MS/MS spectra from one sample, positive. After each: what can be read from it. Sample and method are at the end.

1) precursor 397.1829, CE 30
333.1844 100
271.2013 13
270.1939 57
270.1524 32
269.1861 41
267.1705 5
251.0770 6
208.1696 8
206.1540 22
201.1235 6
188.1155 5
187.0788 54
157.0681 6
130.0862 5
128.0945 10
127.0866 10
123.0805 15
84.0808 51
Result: Best ion formula, uncertain: C16H33N2O5S2+.
Fragment ions: 333.1844 C15H29N2O4S+ loss of CH4OS; 271.2013 C14H27N2O3+; 270.1524 C14H24NO2S+; 269.1861 C14H25N2O3+; 267.1705 C14H23N2O3+; 251.0770 C10H19O3S2+; 208.1696 C13H22NO+; 206.1540 C13H20NO+; 201.1235 C9H17N2O3+; 187.0788 C9H15O2S+; 157.0681 C8H13OS+; 130.0862 C6H12NO2+; 127.0866 C6H11N2O+; 123.0805 C8H11O+; 84.0808 C5H10N+

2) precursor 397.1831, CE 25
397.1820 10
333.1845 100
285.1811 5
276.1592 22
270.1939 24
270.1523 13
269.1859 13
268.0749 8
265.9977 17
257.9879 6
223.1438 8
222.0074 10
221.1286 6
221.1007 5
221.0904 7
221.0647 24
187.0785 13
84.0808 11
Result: Best ion formula, uncertain: C16H33N2O5S2+.
Fragment ions: 397.1820 precursor; 333.1845 C15H29N2O4S+ loss of CH4OS; 285.1811 C14H25N2O4+; 270.1523 C14H24NO2S+; 269.1859 C14H25N2O3+; 221.1007 C13H17OS+; 187.0785 C9H15O2S+; 84.0808 C5H10N+

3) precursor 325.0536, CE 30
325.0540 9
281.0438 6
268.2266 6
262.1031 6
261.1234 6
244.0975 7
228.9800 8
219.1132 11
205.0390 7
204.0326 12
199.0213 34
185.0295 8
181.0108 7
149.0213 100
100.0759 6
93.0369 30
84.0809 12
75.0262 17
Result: Losses from the precursor: C6H8O6 to 149.0213. Small ions: 100.0759 C5H10NO+, 84.0809 C5H10N+. No confident formula. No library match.

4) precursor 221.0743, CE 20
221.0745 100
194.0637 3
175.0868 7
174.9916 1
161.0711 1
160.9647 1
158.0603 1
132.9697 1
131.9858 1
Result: Losses from the precursor: HCN to 194.0637. Candidate ion formulas, none certain: C11H13N2OS+, score 0.74. If right, neutral C11H12N2OS, [M+H]+. If C11H13N2OS+: fragment formulas: 194.0637 C10H12NOS+, 175.0868 C10H11N2O+, 161.0711 C9H9N2O+, 158.0603 C10H8NO+. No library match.

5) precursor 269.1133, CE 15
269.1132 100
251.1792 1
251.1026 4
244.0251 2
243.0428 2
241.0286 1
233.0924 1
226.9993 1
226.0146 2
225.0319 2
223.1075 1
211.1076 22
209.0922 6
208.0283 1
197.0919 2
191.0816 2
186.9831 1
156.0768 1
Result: Ion C12H17N2O5+, likely [M+H]+ of C12H16N2O5; structure open.
Fragment ions: 269.1132 precursor; 251.1026 C12H15N2O4+ loss of H2O; 233.0924 C12H13N2O3+ loss of 2 H2O; 211.1076 C10H15N2O3+ loss of C2H2O2; 209.0922 C10H13N2O3+ loss of C2H4O2; 197.0919 C9H13N2O3+ loss of C3H4O2; 191.0816 C10H11N2O2+ loss of C2H6O3

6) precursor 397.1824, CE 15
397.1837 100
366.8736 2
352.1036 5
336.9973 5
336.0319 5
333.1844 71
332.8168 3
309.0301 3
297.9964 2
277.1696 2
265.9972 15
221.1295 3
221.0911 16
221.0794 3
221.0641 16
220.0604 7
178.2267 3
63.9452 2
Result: Best ion formula, uncertain: C16H33N2O5S2+. This scan alone may not settle the call.
Fragment ions: 397.1837 precursor; 333.1844 C15H29N2O4S+ loss of CH4OS

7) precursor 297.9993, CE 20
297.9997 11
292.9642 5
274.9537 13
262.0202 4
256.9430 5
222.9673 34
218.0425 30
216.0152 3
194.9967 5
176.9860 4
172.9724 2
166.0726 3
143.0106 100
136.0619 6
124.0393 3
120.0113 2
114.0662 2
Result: Losses from the precursor: C2H5NO2 to 222.9673, SO3 to 218.0425. Candidate ion formulas, none certain: C9H9NNaO7S+, score 0.19. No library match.

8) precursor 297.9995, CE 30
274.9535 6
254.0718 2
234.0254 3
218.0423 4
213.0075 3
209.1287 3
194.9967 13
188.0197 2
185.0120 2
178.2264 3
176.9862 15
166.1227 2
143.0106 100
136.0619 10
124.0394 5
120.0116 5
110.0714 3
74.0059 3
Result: Candidate ion formulas, none certain: C9H9NNaO7S+, score 0.29. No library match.

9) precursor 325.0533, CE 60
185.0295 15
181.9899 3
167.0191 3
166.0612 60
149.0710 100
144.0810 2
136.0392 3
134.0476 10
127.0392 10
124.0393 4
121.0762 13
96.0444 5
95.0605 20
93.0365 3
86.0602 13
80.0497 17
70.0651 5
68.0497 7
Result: The ion is C12H14NaO9+. This scan alone may not settle the call. Much of the strong signal is not assigned to this ion.

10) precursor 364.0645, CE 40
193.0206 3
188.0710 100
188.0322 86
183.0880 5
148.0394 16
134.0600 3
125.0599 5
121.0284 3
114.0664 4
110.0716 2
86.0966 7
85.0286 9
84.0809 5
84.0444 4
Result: Losses from the precursor: C6H8O6 to 188.0322. Small ions: 125.0599 C7H9O2+, 86.0966 C5H12N+, 85.0286 C4H5O2+, 84.0809 C5H10N+. No confident formula. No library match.

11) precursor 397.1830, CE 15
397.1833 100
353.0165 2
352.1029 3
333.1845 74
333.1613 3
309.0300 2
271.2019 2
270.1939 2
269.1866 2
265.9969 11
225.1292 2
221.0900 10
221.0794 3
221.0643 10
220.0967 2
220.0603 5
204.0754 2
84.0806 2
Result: Best ion formula, uncertain: C16H33N2O5S2+. This scan alone may not settle the call.
Fragment ions: 397.1833 precursor; 333.1845 C15H29N2O4S+ loss of CH4OS

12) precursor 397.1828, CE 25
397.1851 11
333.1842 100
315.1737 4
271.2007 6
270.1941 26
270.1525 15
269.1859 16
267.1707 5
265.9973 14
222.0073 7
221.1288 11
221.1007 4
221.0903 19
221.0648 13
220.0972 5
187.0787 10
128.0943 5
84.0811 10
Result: Best ion formula, uncertain: C16H33N2O5S2+.
Fragment ions: 397.1851 precursor; 333.1842 C15H29N2O4S+ loss of CH4OS; 315.1737 C15H27N2O3S+ loss of CH6O2S; 270.1525 C14H24NO2S+; 269.1859 C14H25N2O3+; 267.1707 C14H23N2O3+; 221.1007 C13H17OS+; 187.0787 C9H15O2S+; 84.0811 C5H10N+

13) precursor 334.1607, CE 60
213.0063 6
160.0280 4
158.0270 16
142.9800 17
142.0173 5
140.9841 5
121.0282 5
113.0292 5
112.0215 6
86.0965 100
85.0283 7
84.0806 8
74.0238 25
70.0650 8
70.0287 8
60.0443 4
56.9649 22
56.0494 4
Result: Ion C13H24N3O7+, likely [M+H]+ of C13H23N3O7; structure open. This scan alone may not settle the call.
Fragment ions: 121.0282 C7H5O2+; 86.0965 C5H12N+; 85.0283 C4H5O2+; 84.0806 C5H10N+; 74.0238 C2H4NO2+; 70.0650 C4H8N+; 70.0287 C3H4NO+; 60.0443 C2H6NO+
Possible structures for C13H23N3O7 [M+H]+ (probability): Ile-Asp-Ser, CCC(C)C(N)C(=O)NC(CC(=O)O)C(=O)NC(CO)C(=O)O (0.09); Leu-Asp-Ser, CC(C)CC(N)C(=O)NC(CC(=O)O)C(=O)NC(CO)C(=O)O (0.08); Asp-Ile-Ser, CCC(C)C(NC(=O)C(N)CC(=O)O)C(=O)NC(CO)C(=O)O (0.05); Asp-Leu-Ser, CC(C)CC(NC(=O)C(N)CC(=O)O)C(=O)NC(CO)C(=O)O (0.04); other (0.74)

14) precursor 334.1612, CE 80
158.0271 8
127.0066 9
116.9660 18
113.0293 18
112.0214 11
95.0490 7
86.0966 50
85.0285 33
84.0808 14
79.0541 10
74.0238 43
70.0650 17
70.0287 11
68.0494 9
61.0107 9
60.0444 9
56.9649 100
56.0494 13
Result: Ion C13H24N3O7+, likely [M+H]+ of C13H23N3O7; structure open. This scan alone may not settle the call.
Fragment ions: 95.0490 C6H7O+; 86.0966 C5H12N+; 85.0285 C4H5O2+; 84.0808 C5H10N+; 79.0541 C6H7+; 74.0238 C2H4NO2+; 70.0650 C4H8N+; 70.0287 C3H4NO+; 68.0494 C4H6N+; 60.0444 C2H6NO+; 56.0494 C3H6N+
Possible structures for C13H23N3O7 [M+H]+ (probability): Ile-Asp-Ser, CCC(C)C(N)C(=O)NC(CC(=O)O)C(=O)NC(CO)C(=O)O (0.09); Leu-Asp-Ser, CC(C)CC(N)C(=O)NC(CC(=O)O)C(=O)NC(CO)C(=O)O (0.08); Asp-Ile-Ser, CCC(C)C(NC(=O)C(N)CC(=O)O)C(=O)NC(CO)C(=O)O (0.05); Asp-Leu-Ser, CC(C)CC(NC(=O)C(N)CC(=O)O)C(=O)NC(CO)C(=O)O (0.04); other (0.74)

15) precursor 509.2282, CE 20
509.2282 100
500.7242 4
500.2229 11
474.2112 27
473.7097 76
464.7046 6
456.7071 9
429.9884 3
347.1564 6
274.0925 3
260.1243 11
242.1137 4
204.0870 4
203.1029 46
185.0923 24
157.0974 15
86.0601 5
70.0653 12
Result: Small ions: 157.0974 C7H13N2O2+, 86.0601 C4H8NO+, 70.0653 C4H8N+. No confident formula. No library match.

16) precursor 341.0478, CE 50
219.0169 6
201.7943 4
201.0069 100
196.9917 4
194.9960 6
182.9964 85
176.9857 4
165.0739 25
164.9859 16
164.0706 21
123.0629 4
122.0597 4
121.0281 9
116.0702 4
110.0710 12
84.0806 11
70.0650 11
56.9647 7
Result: Small ions: 110.0710 C5H8N3+, 84.0806 C5H10N+, 70.0650 C4H8N+. Candidate ion formulas, none certain: C10H17N2O7S2+, score 0.20. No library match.

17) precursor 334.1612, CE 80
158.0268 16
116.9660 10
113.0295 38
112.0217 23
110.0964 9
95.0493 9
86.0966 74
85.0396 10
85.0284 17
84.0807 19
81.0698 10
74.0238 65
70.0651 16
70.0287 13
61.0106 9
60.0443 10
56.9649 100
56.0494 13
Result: Ion C13H24N3O7+, likely [M+H]+ of C13H23N3O7; structure open. This scan alone may not settle the call.
Fragment ions: 110.0964 C7H12N+; 95.0493 C6H7O+; 86.0966 C5H12N+; 85.0396 C3H5N2O+; 85.0284 C4H5O2+; 84.0807 C5H10N+; 81.0698 C6H9+; 74.0238 C2H4NO2+; 70.0651 C4H8N+; 70.0287 C3H4NO+; 60.0443 C2H6NO+; 56.0494 C3H6N+
Possible structures for C13H23N3O7 [M+H]+ (probability): Ile-Asp-Ser, CCC(C)C(N)C(=O)NC(CC(=O)O)C(=O)NC(CO)C(=O)O (0.09); Leu-Asp-Ser, CC(C)CC(N)C(=O)NC(CC(=O)O)C(=O)NC(CO)C(=O)O (0.08); Asp-Ile-Ser, CCC(C)C(NC(=O)C(N)CC(=O)O)C(=O)NC(CO)C(=O)O (0.05); Asp-Leu-Ser, CC(C)CC(NC(=O)C(N)CC(=O)O)C(=O)NC(CO)C(=O)O (0.04); other (0.74)

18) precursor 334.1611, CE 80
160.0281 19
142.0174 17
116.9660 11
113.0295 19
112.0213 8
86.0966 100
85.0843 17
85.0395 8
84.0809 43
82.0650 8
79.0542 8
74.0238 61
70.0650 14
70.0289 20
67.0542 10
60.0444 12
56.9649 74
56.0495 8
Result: Ion C13H24N3O7+, likely [M+H]+ of C13H23N3O7; structure open. This scan alone may not settle the call.
Fragment ions: 86.0966 C5H12N+; 85.0395 C3H5N2O+; 84.0809 C5H10N+; 82.0650 C5H8N+; 79.0542 C6H7+; 74.0238 C2H4NO2+; 70.0650 C4H8N+; 70.0289 C3H4NO+; 67.0542 C5H7+; 60.0444 C2H6NO+; 56.0495 C3H6N+
Possible structures for C13H23N3O7 [M+H]+ (probability): Ile-Asp-Ser, CCC(C)C(N)C(=O)NC(CC(=O)O)C(=O)NC(CO)C(=O)O (0.09); Leu-Asp-Ser, CC(C)CC(N)C(=O)NC(CC(=O)O)C(=O)NC(CO)C(=O)O (0.08); Asp-Ile-Ser, CCC(C)C(NC(=O)C(N)CC(=O)O)C(=O)NC(CO)C(=O)O (0.05); Asp-Leu-Ser, CC(C)CC(NC(=O)C(N)CC(=O)O)C(=O)NC(CO)C(=O)O (0.04); other (0.74)

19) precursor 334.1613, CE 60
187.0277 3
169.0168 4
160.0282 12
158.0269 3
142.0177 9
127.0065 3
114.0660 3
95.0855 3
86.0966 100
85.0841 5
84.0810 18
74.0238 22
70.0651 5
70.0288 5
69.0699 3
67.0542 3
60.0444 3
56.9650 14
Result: Ion C13H24N3O7+, likely [M+H]+ of C13H23N3O7; structure open. This scan alone may not settle the call.
Fragment ions: 86.0966 C5H12N+; 84.0810 C5H10N+; 74.0238 C2H4NO2+; 70.0651 C4H8N+; 70.0288 C3H4NO+
Possible structures for C13H23N3O7 [M+H]+ (probability): Ile-Asp-Ser, CCC(C)C(N)C(=O)NC(CC(=O)O)C(=O)NC(CO)C(=O)O (0.09); Leu-Asp-Ser, CC(C)CC(N)C(=O)NC(CC(=O)O)C(=O)NC(CO)C(=O)O (0.08); Asp-Ile-Ser, CCC(C)C(NC(=O)C(N)CC(=O)O)C(=O)NC(CO)C(=O)O (0.05); Asp-Leu-Ser, CC(C)CC(NC(=O)C(N)CC(=O)O)C(=O)NC(CO)C(=O)O (0.04); other (0.74)

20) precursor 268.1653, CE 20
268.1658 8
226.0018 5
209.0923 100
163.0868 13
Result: Losses from the precursor: C3H9N to 209.0923. Candidate ion formulas, none certain: C13H22N3O3+, score 0.43. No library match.

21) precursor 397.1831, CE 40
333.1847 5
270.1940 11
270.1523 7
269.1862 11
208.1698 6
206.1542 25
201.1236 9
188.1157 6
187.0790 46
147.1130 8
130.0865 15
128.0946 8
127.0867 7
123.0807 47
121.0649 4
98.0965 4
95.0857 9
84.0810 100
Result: Best ion formula, uncertain: C16H33N2O5S2+. This scan alone may not settle the call.
Fragment ions: 333.1847 C15H29N2O4S+ loss of CH4OS; 270.1523 C14H24NO2S+; 269.1862 C14H25N2O3+; 208.1698 C13H22NO+; 206.1542 C13H20NO+; 201.1236 C9H17N2O3+; 187.0790 C9H15O2S+; 147.1130 C6H15N2O2+; 130.0865 C6H12NO2+; 127.0867 C6H11N2O+; 123.0807 C8H11O+; 121.0649 C8H9O+; 95.0857 C7H11+; 84.0810 C5H10N+

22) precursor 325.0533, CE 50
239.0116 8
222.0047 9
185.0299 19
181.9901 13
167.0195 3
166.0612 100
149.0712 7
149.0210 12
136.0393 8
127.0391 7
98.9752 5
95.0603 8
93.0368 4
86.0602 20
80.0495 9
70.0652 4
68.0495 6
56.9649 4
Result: Ion C12H14NaO9+, likely [M+Na]+ of C12H14O9; structure open. This scan alone may not settle the call.
Fragment ions: 185.0299 C4H9O8+; 149.0210 C6H6NaO3+; 127.0391 C6H7O3+

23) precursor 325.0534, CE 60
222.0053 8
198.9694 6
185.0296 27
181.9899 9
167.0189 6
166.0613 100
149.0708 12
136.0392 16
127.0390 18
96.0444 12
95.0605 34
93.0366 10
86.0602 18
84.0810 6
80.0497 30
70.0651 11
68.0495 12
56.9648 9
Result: Small ions: 136.0392 C7H6NO2+, 127.0390 C6H7O3+, 96.0444 C5H6NO+, 95.0605 C5H7N2+, 86.0602 C4H8NO+, 84.0810 C5H10N+, 80.0497 C5H6N+, 70.0651 C4H8N+, 68.0495 C4H6N+. No confident formula. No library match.

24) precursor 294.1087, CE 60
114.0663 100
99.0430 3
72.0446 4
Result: Best ion formula, uncertain: C13H16N3O5+.
Fragment ions: 114.0663 C4H8N3O+; 72.0446 C3H6NO+

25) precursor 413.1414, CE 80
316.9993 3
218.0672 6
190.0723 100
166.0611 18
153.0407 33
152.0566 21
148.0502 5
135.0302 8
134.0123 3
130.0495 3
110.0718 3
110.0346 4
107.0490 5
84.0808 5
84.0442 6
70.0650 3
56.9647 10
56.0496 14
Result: Ion C15H21N6O8+, likely [M+H]+ of C15H20N6O8; structure open. Likely class: Purine nucleosides. This scan alone may not settle the call.
Fragment ions: 166.0611 C7H8N3O2+; 153.0407 C5H5N4O2+; 148.0502 C7H6N3O+; 135.0302 C5H3N4O+; 107.0490 C7H7O+; 84.0808 C5H10N+; 84.0442 C4H6NO+; 56.0496 C3H6N+

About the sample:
Study organism: Homo sapiens
Dataset: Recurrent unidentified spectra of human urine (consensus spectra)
